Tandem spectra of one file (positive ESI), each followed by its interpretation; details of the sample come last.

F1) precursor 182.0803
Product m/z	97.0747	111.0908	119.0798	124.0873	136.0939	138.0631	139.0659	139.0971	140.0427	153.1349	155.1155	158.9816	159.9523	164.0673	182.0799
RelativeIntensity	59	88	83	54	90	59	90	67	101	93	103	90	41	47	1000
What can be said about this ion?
Ion formula probably C9H12NO3+. A better scan would help confirm this. It comes off at 502 s.

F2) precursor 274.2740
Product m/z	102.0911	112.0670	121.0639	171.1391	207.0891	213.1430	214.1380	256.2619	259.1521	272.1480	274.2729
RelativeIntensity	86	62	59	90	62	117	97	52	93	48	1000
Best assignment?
Ion formula probably C16H36NO2+. It comes off at 513 s.

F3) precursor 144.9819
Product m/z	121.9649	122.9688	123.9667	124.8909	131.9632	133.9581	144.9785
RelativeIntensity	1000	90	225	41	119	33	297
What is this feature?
Likely inorganic or metal-containing ion. (p = 0.80). It comes off at 522 s.

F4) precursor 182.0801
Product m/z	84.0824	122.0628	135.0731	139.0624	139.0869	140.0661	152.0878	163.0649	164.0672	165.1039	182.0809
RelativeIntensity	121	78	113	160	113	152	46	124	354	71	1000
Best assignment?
Ion formula probably C9H12NO3+. A better scan would help confirm this. It comes off at 503 s.

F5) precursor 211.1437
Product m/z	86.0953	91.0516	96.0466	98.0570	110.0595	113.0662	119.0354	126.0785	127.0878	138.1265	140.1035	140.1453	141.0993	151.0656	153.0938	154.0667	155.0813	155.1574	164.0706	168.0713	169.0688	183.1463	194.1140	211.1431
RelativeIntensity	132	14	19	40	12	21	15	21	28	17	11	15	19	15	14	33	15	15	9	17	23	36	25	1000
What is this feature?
Composition C11H19N2O2+; not identified further. It comes off at 502 s.

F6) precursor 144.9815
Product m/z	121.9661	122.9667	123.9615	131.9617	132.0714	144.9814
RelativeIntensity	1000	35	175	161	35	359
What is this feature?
Likely inorganic or metal-containing ion. (p = 0.80). It comes off at 521 s.

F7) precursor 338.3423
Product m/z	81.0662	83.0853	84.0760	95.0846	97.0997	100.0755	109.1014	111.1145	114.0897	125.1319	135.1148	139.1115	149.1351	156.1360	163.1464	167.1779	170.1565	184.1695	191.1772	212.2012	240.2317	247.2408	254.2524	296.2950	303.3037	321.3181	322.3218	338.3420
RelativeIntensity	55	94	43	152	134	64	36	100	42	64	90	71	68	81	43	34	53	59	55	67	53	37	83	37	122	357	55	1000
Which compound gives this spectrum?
Composition C22H44NO+; not identified further. (p = 0.91). It comes off at 466 s.
Peak formulas, by exact mass: 83.0853: C6H11+; 95.0846: C7H11+; 97.0997: C7H13+; 100.0755: C5H10NO+; 109.1014: C8H13+; 114.0897: C6H12NO+; 125.1319: C9H17+; 135.1148: C10H15+; 139.1115: C9H15O+; 163.1464: C12H19+; 167.1779: C12H23+; 184.1695: C11H22NO+; 212.2012: C13H26NO+; 240.2317: C15H30NO+; 296.2950: C19H38NO+; 303.3037: C22H39+; 338.3420: C22H44NO+ precursor

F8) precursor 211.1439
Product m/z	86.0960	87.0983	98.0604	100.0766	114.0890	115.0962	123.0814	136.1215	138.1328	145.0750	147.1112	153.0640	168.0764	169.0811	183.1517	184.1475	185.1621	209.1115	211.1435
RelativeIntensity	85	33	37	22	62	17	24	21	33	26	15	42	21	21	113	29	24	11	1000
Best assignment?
Composition C11H19N2O2+; not identified further. It comes off at 482 s.

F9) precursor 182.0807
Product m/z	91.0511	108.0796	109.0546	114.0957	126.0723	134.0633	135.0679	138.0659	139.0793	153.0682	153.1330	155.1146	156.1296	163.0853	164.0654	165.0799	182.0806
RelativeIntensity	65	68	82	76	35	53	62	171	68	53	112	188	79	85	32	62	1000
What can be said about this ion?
Ion formula probably C9H12NO3+. A better scan would help confirm this. It comes off at 533 s.

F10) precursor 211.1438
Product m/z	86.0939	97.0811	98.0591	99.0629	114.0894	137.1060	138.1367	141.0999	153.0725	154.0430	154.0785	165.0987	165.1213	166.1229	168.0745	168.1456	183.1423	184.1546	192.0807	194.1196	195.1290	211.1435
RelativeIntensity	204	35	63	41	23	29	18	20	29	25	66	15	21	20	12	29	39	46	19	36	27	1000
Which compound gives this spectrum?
Composition C11H19N2O2+; not identified further. A better scan would help confirm this. It comes off at 490 s.

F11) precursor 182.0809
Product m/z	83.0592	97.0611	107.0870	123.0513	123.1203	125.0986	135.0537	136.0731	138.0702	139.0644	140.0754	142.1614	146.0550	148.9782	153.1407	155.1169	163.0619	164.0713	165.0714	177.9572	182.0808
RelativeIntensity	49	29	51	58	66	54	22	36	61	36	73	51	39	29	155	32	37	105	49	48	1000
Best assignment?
Ion formula probably C9H12NO3+. It comes off at 532 s.

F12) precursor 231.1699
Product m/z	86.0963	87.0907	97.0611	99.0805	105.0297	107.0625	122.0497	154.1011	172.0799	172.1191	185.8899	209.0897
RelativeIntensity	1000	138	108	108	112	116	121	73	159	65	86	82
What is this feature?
[M+H]+ of C11H22N2O3; a weak lead is H-Ile-Val-OH, CCC(C)C(N)C(=O)NC(C(=O)O)C(C)C or something close to it. A better scan would help confirm this. (p = 0.54). It comes off at 509 s.
Peak formulas, by exact mass: 86.0963: C5H12N+; 87.0907: C4H11N2+; 99.0805: C6H11O+; 105.0297: C2H5N2O3+
Ranked candidates for C11H22N2O3 [M+H]+: H-Ile-Val-OH, CCC(C)C(N)C(=O)NC(C(=O)O)C(C)C 0.47; Leucylvaline, CC(C)CC(N)C(=O)NC(C(=O)O)C(C)C 0.06; none of these 0.47

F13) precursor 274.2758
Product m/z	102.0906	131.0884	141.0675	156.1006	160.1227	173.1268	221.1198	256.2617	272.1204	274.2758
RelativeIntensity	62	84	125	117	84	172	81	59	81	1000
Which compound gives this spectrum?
Composition C16H36NO2+; not identified further. A better scan would help confirm this. It comes off at 512 s.

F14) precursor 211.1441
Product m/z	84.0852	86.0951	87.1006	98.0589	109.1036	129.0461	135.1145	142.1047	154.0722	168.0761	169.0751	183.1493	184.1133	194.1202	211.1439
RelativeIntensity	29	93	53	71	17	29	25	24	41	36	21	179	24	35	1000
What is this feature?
Ion C11H19N2O2+, likely [M+H]+ of C11H18N2O2; structure open. (p = 0.87). It comes off at 487 s.
Peak formulas, by exact mass: 86.0951: C5H12N+; 98.0589: C5H8NO+; 183.1493: C10H19N2O+; 211.1439: C11H19N2O2+ precursor
Ranked candidates for C11H18N2O2 [M+H]+: Cyclo(proline-leucine), CC(C)CC1NC(=O)C2CCCN2C1=O 0.23; CCCCC1NC(=O)C2CCCN2C1=O 0.03; none of these 0.74

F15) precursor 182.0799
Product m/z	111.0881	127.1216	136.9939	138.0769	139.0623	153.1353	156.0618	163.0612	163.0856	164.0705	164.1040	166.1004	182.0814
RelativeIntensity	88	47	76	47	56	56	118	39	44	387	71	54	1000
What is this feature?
Composition C9H12NO3+; not identified further. A better scan would help confirm this. It comes off at 501 s.

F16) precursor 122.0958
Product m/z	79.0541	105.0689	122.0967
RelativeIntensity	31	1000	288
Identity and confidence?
Composition C8H12N+; not identified further. A better scan would help confirm this. (p = 0.93). It comes off at 503 s.
Peak formulas, by exact mass: 105.0689: C8H9+; 122.0967: C8H12N+ precursor

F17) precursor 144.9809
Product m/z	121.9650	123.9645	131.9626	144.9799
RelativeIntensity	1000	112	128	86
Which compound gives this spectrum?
Likely inorganic or metal-containing ion. A better scan would help confirm this. (p = 0.78). It comes off at 519 s.

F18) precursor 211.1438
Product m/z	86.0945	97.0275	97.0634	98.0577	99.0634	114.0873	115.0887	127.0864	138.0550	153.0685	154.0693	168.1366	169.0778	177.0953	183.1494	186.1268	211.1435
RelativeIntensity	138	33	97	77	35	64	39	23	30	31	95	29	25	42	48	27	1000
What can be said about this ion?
Composition C11H19N2O2+; not identified further. It comes off at 483 s.

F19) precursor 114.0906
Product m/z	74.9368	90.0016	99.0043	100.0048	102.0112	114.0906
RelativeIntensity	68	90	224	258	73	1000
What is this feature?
Ion formula probably C6H12NO+. A better scan would help confirm this. It comes off at 483 s.

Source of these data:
Source: Enterococcus faecalis
MS platform: maXis 4G
Medium: tryptic soy broth
Extract: solid-phase extraction, methanol eluate
Material: culture supernatant
Dataset: AMG Bloom Attack
Repository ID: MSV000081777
